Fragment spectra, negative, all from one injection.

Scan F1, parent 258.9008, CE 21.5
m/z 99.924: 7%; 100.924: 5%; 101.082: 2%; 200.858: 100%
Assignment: Likely inorganic or metal-containing ion. This scan alone may not settle the call. RT 80 s.

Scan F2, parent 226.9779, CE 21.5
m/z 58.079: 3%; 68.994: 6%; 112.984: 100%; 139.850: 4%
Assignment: Likely inorganic or metal-containing ion. RT 80 s.

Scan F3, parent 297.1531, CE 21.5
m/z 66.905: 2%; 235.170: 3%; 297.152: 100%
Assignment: Likely formula C16H26O3S ([M-H]-, ion C16H25O3S-). Class: Benzene and substituted derivatives. This scan alone may not settle the call. RT 82 s.

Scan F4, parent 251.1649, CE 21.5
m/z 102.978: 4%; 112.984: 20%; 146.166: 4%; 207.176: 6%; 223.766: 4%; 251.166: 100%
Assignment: Losses from the precursor: CO2 to 207.176. Tentative composition C15H23O3-. This scan alone may not settle the call. RT 81 s.

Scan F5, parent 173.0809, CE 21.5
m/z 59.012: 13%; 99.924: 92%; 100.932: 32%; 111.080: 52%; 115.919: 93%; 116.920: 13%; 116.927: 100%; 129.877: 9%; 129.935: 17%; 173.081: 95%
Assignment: Likely inorganic or metal-containing ion. RT 84 s.

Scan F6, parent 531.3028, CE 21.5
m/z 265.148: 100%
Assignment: Tentative composition C24H51O8S2-. Class: Organic sulfuric acids and derivatives. Another ion of the same compound would help confirm this. RT 80 s.

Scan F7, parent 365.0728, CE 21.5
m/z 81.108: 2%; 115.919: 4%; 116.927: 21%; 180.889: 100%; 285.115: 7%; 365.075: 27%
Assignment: Likely inorganic or metal-containing ion. RT 82 s.

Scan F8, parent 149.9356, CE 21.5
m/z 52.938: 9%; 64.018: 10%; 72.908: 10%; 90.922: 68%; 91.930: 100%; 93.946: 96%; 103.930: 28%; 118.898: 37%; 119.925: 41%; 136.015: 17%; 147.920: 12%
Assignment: Likely inorganic or metal-containing ion. RT 81 s.

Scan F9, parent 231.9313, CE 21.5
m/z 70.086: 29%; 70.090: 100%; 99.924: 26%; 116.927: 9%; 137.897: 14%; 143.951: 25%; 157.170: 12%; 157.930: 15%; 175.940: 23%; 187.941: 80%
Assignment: Likely inorganic or metal-containing ion. RT 81 s.

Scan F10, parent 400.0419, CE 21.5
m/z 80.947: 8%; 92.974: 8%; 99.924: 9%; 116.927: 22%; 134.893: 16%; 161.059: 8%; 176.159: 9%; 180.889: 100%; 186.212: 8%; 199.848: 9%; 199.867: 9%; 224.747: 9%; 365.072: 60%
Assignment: Likely inorganic or metal-containing ion. RT 84 s.

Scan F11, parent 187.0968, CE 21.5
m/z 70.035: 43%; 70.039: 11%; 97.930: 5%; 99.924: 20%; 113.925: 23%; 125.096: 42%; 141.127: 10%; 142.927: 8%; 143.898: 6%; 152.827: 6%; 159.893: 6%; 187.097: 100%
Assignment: Tentative composition C9H15O4-. This scan alone may not settle the call. RT 80 s.

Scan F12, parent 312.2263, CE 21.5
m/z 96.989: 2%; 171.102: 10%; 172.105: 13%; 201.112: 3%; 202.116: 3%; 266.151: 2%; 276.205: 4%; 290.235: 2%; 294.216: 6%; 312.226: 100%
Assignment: Losses from the precursor: H2O to 294.216, 2 H2O to 276.205. The ion is C18H31O4-. What was isolated is the M+1 isotope of that ion. RT 82 s.

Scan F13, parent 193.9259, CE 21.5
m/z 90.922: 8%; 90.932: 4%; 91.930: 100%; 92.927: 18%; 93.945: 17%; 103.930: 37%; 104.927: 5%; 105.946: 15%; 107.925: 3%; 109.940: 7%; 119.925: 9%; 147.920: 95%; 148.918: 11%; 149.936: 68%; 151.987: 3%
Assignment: Likely inorganic or metal-containing ion. RT 82 s.

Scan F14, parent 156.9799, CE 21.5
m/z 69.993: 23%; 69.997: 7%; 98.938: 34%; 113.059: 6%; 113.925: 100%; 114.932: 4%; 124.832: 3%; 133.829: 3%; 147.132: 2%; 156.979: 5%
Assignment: Likely inorganic or metal-containing ion. RT 81 s.

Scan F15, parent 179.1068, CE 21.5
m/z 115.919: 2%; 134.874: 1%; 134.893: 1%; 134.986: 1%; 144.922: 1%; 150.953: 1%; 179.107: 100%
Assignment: Likely inorganic or metal-containing ion. RT 82 s.

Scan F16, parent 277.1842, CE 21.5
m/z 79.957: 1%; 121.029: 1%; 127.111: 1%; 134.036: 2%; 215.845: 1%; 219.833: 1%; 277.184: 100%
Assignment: Tentative composition C14H29O3S-. RT 80 s.

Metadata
Source: Solanum lycopersicum
Instrument: Thermo Q Exactive Plus Orbitrap
Extract: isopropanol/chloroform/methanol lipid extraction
Strain: Moneymaker
Method: C30 reversed phase, negative mode
Material: roots
Treatment: control (no waterlogging)
This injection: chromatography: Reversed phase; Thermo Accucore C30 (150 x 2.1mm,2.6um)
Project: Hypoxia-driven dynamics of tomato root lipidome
